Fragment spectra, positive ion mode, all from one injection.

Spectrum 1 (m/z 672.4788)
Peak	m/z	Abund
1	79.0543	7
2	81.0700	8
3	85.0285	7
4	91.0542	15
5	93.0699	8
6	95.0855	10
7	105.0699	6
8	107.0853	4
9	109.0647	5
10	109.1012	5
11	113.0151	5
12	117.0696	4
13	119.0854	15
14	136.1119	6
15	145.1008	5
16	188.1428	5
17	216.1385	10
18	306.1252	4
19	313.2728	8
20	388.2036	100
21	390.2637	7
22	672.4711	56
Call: By mass alone: 136.1119 C9H14N+, 119.0854 C9H11+, 109.1012 C8H13+, 105.0699 C8H9+, 95.0855 C7H11+, 93.0699 C7H9+, 91.0542 C7H7+, 85.0285 C4H5O2+, 81.0700 C6H9+, 79.0543 C6H7+. Retention time: 8.7 min.

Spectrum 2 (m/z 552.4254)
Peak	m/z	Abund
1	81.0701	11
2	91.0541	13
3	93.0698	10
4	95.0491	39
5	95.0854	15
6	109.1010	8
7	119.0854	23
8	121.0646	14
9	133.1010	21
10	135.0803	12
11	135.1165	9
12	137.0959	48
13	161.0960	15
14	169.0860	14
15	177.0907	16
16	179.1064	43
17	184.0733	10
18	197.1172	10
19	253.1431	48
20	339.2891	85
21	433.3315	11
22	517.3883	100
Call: Best ion formula, uncertain: C32H58NO6+. Retention time: 8.8 min.
Peak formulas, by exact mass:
517.3883 C32H53O5+ (loss of H2O + NH3)
433.3315 C27H45O4+
339.2891 C21H39O3+
253.1431 C14H21O4+
197.1172 C11H17O3+
179.1064 C11H15O2+
177.0907 C11H13O2+
169.0860 C9H13O3+
161.0960 C11H13O+
137.0959 C9H13O+
135.1165 C10H15+
135.0803 C9H11O+
133.1010 C10H13+
121.0646 C8H9O+
119.0854 C9H11+
109.1010 C8H13+
95.0854 C7H11+
95.0491 C6H7O+
93.0698 C7H9+
91.0541 C7H7+
81.0701 C6H9+

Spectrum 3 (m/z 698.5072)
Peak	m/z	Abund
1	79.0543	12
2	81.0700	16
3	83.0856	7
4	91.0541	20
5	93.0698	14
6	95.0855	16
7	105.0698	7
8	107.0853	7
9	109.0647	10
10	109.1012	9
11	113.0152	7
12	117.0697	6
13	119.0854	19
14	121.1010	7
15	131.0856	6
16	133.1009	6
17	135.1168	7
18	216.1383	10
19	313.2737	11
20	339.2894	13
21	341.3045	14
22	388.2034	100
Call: By mass alone: 135.1168 C10H15+, 133.1009 C10H13+, 131.0856 C10H11+, 121.1010 C9H13+, 119.0854 C9H11+, 117.0697 C9H9+, 109.1012 C8H13+, 107.0853 C8H11+, 105.0698 C8H9+, 95.0855 C7H11+, 93.0698 C7H9+, 91.0541 C7H7+, 83.0856 C6H11+, 81.0700 C6H9+, 79.0543 C6H7+. Retention time: 8.9 min.

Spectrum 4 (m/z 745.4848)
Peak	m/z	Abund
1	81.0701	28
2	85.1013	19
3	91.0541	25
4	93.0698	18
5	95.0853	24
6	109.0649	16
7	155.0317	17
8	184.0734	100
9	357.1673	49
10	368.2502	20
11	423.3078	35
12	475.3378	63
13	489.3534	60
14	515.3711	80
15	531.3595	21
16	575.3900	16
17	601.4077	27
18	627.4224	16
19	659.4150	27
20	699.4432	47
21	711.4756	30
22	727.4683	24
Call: Mass differences fit C2H6O to 699.4432. By mass alone: 95.0853 C7H11+, 93.0698 C7H9+, 91.0541 C7H7+, 85.1013 C6H13+, 81.0701 C6H9+. Retention time: 9.0 min.

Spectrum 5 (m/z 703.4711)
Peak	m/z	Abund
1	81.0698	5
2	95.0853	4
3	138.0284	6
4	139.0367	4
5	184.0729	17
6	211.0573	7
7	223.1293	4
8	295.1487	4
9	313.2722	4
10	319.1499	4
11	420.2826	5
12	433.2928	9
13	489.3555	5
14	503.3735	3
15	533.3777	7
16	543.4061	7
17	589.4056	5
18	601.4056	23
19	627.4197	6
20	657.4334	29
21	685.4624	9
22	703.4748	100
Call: Tentative formulas, best first: C39H68NaO9+ 0.30. Mass differences fit H2O to 685.4624. By mass alone: 95.0853 C7H11+, 81.0698 C6H9+. Retention time: 9.0 min.

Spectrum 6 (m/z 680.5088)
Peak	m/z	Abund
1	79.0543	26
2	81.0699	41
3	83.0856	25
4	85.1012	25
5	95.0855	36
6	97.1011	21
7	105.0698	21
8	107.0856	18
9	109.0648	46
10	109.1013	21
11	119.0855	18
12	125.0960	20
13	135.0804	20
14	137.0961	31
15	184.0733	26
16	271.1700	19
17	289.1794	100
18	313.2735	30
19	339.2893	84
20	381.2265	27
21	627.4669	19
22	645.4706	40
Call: Best ion formula, uncertain: C39H70NO8+. Retention time: 8.7 min.
Peak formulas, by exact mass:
645.4706 C39H65O7+ (loss of H2O + NH3)
627.4669 C35H65NO8+•
381.2265 C21H33O6+
339.2893 C21H39O3+
313.2735 C19H37O3+
289.1794 C18H25O3+
271.1700 C18H23O2+
137.0961 C9H13O+
135.0804 C9H11O+
125.0960 C8H13O+
119.0855 C9H11+
109.1013 C8H13+
109.0648 C7H9O+
107.0856 C8H11+
105.0698 C8H9+
97.1011 C7H13+
95.0855 C7H11+
85.1012 C6H13+
83.0856 C6H11+
81.0699 C6H9+
79.0543 C6H7+

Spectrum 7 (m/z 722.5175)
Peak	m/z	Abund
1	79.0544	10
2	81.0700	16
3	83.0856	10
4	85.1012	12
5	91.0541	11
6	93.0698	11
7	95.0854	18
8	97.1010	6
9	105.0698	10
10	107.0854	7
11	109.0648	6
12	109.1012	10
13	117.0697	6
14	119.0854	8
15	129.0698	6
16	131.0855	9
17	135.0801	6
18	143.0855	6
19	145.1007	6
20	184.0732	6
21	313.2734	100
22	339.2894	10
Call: Tentative formulas, best first: C41H72NO9+ 0.25. By mass alone: 145.1007 C11H13+, 143.0855 C11H11+, 131.0855 C10H11+, 129.0698 C10H9+, 119.0854 C9H11+, 117.0697 C9H9+, 109.1012 C8H13+, 107.0854 C8H11+, 105.0698 C8H9+, 97.1010 C7H13+, 95.0854 C7H11+, 93.0698 C7H9+, 91.0541 C7H7+, 85.1012 C6H13+, 83.0856 C6H11+, 81.0700 C6H9+, 79.0544 C6H7+. Retention time: 9.0 min.

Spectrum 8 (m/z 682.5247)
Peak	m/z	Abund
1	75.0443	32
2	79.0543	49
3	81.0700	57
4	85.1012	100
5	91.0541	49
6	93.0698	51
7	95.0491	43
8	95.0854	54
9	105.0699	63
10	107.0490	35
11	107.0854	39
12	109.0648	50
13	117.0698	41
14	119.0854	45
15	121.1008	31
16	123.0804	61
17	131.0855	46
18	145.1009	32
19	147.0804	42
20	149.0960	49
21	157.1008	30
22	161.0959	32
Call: Tentative formulas, best first: C39H72NO8+ 0.59. If C39H72NO8+: assigned ions: 161.0959 C11H13O+, 157.1008 C12H13+, 149.0960 C10H13O+, 147.0804 C10H11O+, 145.1009 C11H13+, 131.0855 C10H11+, 123.0804 C8H11O+, 121.1008 C9H13+, 119.0854 C9H11+, 117.0698 C9H9+, 109.0648 C7H9O+, 107.0854 C8H11+, 107.0490 C7H7O+, 105.0699 C8H9+, 95.0854 C7H11+, 95.0491 C6H7O+, 93.0698 C7H9+, 91.0541 C7H7+, 85.1012 C6H13+, 81.0700 C6H9+, 79.0543 C6H7+, 75.0443 C3H7O2+. Retention time: 9.0 min.

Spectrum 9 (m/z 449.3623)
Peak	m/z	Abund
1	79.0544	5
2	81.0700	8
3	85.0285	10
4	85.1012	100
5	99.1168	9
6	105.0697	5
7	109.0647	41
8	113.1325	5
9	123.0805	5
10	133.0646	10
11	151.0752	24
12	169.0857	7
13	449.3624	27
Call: Best ion formula, uncertain: C28H49O4+. Retention time: 8.8 min.
Peak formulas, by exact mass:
449.3624 C28H49O4+ precursor
169.0857 C9H13O3+
151.0752 C9H11O2+
133.0646 C9H9O+
123.0805 C8H11O+
113.1325 C8H17+
109.0647 C7H9O+
105.0697 C8H9+
99.1168 C7H15+
85.1012 C6H13+
85.0285 C4H5O2+
81.0700 C6H9+
79.0544 C6H7+

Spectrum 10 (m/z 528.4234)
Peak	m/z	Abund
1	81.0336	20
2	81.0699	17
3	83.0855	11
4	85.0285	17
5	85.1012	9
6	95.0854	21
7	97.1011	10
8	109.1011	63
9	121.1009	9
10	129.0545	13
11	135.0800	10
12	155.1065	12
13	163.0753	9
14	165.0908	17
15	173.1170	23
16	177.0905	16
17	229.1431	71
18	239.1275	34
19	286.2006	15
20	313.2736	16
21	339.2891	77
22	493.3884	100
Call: C30H58NO6+; most likely C30H54O6 as [M+NH4]+. No structure assigned. Class: Glycerolipids. Retention time: 8.9 min.
Peak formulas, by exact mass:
493.3884 C30H53O5+ (loss of H2O + NH3)
339.2891 C21H39O3+
313.2736 C19H37O3+
286.2006 C15H28NO4+
239.1275 C13H19O4+
229.1431 C12H21O4+
177.0905 C11H13O2+
173.1170 C9H17O3+
165.0908 C10H13O2+
163.0753 C10H11O2+
155.1065 C9H15O2+
135.0800 C9H11O+
129.0545 C6H9O3+
121.1009 C9H13+
109.1011 C8H13+
97.1011 C7H13+
95.0854 C7H11+
85.1012 C6H13+
85.0285 C4H5O2+
83.0855 C6H11+
81.0699 C6H9+
81.0336 C5H5O+

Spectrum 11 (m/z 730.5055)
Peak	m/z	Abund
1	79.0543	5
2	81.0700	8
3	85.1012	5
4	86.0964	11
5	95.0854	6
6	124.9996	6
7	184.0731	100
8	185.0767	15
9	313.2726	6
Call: By mass alone: 95.0854 C7H11+, 86.0964 C5H12N+, 85.1012 C6H13+, 81.0700 C6H9+, 79.0543 C6H7+. Retention time: 8.7 min.

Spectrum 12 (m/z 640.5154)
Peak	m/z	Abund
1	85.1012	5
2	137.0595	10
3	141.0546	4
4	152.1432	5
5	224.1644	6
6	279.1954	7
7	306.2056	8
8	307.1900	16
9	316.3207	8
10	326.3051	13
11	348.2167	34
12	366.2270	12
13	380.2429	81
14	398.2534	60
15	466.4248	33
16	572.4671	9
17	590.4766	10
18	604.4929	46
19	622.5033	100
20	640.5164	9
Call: Best ion formula, uncertain: C37H70NO7+. Retention time: 8.7 min.
Peak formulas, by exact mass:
640.5164 C37H70NO7+ precursor
622.5033 C37H68NO6+ (loss of H2O)
604.4929 C37H66NO5+ (loss of 2 H2O)
590.4766 C36H64NO5+ (loss of CH6O2)
572.4671 C36H62NO4+ (loss of CH8O3)
466.4248 C29H56NO3+
398.2534 C21H36NO6+
348.2167 C20H30NO4+
326.3051 C20H40NO2+
316.3207 C19H42NO2+
307.1900 C18H27O4+
306.2056 C18H28NO3+
279.1954 C17H27O3+
224.1644 C13H22NO2+
152.1432 C10H18N+
141.0546 C7H9O3+
137.0595 C8H9O2+
85.1012 C6H13+

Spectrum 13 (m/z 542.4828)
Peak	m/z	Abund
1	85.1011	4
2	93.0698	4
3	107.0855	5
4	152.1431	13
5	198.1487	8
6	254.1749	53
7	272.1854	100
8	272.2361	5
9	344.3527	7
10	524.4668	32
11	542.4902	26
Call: By mass alone: 152.1431 C10H18N+, 107.0855 C8H11+. Retention time: 9.0 min.

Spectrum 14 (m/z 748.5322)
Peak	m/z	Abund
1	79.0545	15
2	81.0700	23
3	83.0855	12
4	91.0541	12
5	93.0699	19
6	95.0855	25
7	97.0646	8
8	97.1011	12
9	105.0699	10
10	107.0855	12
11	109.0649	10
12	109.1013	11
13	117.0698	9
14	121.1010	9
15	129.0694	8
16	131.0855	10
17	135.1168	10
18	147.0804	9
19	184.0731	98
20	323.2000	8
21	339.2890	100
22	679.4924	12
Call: Tentative formulas, best first: C41H75NNaO9+ 0.13. By mass alone: 135.1168 C10H15+, 131.0855 C10H11+, 129.0694 C10H9+, 121.1010 C9H13+, 117.0698 C9H9+, 109.1013 C8H13+, 107.0855 C8H11+, 105.0699 C8H9+, 97.1011 C7H13+, 95.0855 C7H11+, 93.0699 C7H9+, 91.0541 C7H7+, 83.0855 C6H11+, 81.0700 C6H9+, 79.0545 C6H7+. Retention time: 8.9 min.

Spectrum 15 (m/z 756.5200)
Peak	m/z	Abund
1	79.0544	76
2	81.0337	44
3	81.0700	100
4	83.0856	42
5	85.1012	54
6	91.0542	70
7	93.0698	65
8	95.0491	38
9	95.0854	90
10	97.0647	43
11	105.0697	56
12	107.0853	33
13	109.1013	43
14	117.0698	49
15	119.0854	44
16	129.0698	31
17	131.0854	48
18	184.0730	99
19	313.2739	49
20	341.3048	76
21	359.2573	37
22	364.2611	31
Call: Tentative formulas, best first: C41H75NO9P+ 0.12. By mass alone: 131.0854 C10H11+, 129.0698 C10H9+, 119.0854 C9H11+, 117.0698 C9H9+, 109.1013 C8H13+, 107.0853 C8H11+, 105.0697 C8H9+, 95.0854 C7H11+, 93.0698 C7H9+, 91.0542 C7H7+, 85.1012 C6H13+, 83.0856 C6H11+, 81.0700 C6H9+, 81.0337 C5H5O+, 79.0544 C6H7+. Retention time: 9.0 min.

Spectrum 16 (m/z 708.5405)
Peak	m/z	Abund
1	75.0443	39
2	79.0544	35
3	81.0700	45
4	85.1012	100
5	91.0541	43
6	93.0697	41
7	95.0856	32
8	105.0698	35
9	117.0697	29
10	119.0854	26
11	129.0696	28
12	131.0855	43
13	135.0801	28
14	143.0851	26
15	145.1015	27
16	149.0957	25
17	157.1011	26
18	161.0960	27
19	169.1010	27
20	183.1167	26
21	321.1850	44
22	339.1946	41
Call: Tentative formulas, best first: C41H74NO8+ 0.60. The first would be C41H73NO8 as [M+H]+. If C41H74NO8+: assigned ions: 339.1946 C22H27O3+, 321.1850 C22H25O2+, 183.1167 C14H15+, 169.1010 C13H13+, 161.0960 C11H13O+, 157.1011 C12H13+, 149.0957 C10H13O+, 145.1015 C11H13+, 143.0851 C11H11+, 135.0801 C9H11O+, 131.0855 C10H11+, 129.0696 C10H9+, 119.0854 C9H11+, 117.0697 C9H9+, 105.0698 C8H9+, 95.0856 C7H11+, 93.0697 C7H9+, 91.0541 C7H7+, 85.1012 C6H13+, 81.0700 C6H9+, 79.0544 C6H7+, 75.0443 C3H7O2+. Retention time: 8.9 min.

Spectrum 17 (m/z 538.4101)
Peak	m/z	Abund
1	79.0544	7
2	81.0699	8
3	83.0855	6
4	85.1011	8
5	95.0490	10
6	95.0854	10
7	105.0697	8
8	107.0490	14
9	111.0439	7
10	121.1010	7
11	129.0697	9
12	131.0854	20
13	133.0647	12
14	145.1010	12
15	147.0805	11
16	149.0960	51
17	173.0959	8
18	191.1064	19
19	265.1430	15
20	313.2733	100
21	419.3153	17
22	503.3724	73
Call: Best ion formula, uncertain: C31H56NO6+. Retention time: 8.8 min.
Peak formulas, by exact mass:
503.3724 C31H51O5+ (loss of H2O + NH3)
419.3153 C26H43O4+
313.2733 C19H37O3+
265.1430 C15H21O4+
191.1064 C12H15O2+
173.0959 C12H13O+
149.0960 C10H13O+
147.0805 C10H11O+
145.1010 C11H13+
133.0647 C9H9O+
131.0854 C10H11+
129.0697 C10H9+
121.1010 C9H13+
111.0439 C6H7O2+
107.0490 C7H7O+
105.0697 C8H9+
95.0854 C7H11+
95.0490 C6H7O+
85.1011 C6H13+
83.0855 C6H11+
81.0699 C6H9+
79.0544 C6H7+

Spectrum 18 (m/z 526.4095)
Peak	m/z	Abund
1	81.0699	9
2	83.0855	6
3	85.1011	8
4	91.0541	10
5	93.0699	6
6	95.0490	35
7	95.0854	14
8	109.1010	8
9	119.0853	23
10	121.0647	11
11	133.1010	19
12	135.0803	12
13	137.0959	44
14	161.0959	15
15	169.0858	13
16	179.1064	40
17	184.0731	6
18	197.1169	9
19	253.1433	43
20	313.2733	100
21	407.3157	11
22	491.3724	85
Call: Best ion formula, uncertain: C30H56NO6+. Retention time: 8.7 min.
Peak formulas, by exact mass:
491.3724 C30H51O5+ (loss of H2O + NH3)
407.3157 C25H43O4+
313.2733 C19H37O3+
253.1433 C14H21O4+
197.1169 C11H17O3+
179.1064 C11H15O2+
169.0858 C9H13O3+
161.0959 C11H13O+
137.0959 C9H13O+
135.0803 C9H11O+
133.1010 C10H13+
121.0647 C8H9O+
119.0853 C9H11+
109.1010 C8H13+
95.0854 C7H11+
95.0490 C6H7O+
93.0699 C7H9+
91.0541 C7H7+
85.1011 C6H13+
83.0855 C6H11+
81.0699 C6H9+

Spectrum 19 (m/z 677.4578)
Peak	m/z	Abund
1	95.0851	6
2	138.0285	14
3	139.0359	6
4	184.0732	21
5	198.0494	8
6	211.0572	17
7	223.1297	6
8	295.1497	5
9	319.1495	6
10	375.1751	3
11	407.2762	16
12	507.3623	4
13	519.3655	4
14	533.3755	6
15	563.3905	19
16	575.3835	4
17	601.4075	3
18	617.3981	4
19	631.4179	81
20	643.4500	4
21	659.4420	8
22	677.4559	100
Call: Best ion formula, uncertain: C37H66NaO9+. This ion alone may not settle the call. Retention time: 9.0 min.
Peak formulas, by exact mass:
677.4559 C37H66NaO9+ precursor
631.4179 C35H60NaO8+ (loss of C2H6O)
617.3981 C34H58NaO8+ (loss of C3H8O)
507.3623 C28H52NaO6+
407.2762 C22H40NaO5+
375.1751 C19H28NaO6+
223.1297 C11H20NaO3+
211.0572 C8H12NaO5+
139.0359 C5H8NaO3+
95.0851 C7H11+

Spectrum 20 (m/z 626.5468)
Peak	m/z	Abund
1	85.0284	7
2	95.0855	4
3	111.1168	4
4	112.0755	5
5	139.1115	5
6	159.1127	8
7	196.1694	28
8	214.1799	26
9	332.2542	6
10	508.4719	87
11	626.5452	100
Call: Tentative formulas, best first: C36H72N3O5+ 0.53. If C36H72N3O5+: fragments: 508.4719 C32H62NO3+, 332.2542 C16H34N3O4+, 214.1799 C12H24NO2+, 196.1694 C12H22NO+, 159.1127 C7H15N2O2+, 139.1115 C9H15O+, 112.0755 C6H10NO+, 111.1168 C8H15+, 95.0855 C7H11+, 85.0284 C4H5O2+. Retention time: 9.0 min.

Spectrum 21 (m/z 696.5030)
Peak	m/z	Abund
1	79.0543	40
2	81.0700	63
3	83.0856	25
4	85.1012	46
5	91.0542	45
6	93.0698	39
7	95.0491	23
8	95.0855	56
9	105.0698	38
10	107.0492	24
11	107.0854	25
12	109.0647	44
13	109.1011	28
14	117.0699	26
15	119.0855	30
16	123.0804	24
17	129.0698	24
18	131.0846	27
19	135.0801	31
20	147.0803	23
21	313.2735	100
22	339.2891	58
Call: Tentative formulas, best first: C39H70NO9+ 0.41. By mass alone: 129.0698 C10H9+, 119.0855 C9H11+, 117.0699 C9H9+, 109.1011 C8H13+, 107.0854 C8H11+, 105.0698 C8H9+, 95.0855 C7H11+, 93.0698 C7H9+, 91.0542 C7H7+, 85.1012 C6H13+, 83.0856 C6H11+, 81.0700 C6H9+, 79.0543 C6H7+. Retention time: 8.8 min.

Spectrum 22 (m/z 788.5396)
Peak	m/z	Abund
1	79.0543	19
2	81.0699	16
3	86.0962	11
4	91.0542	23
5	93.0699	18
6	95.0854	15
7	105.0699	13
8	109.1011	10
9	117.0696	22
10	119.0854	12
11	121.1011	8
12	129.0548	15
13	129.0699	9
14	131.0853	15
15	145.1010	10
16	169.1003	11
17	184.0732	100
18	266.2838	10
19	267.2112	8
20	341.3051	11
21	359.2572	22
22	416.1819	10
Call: By mass alone: 169.1003 C13H13+, 145.1010 C11H13+, 131.0853 C10H11+, 129.0699 C10H9+, 129.0548 C6H9O3+, 121.1011 C9H13+, 119.0854 C9H11+, 117.0696 C9H9+, 109.1011 C8H13+, 105.0699 C8H9+, 95.0854 C7H11+, 93.0699 C7H9+, 91.0542 C7H7+, 86.0962 C5H12N+, 81.0699 C6H9+, 79.0543 C6H7+. Retention time: 9.0 min.

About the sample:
Species: Tunicata
Instrument: 6545 Q-TOF LC/MS
Preparation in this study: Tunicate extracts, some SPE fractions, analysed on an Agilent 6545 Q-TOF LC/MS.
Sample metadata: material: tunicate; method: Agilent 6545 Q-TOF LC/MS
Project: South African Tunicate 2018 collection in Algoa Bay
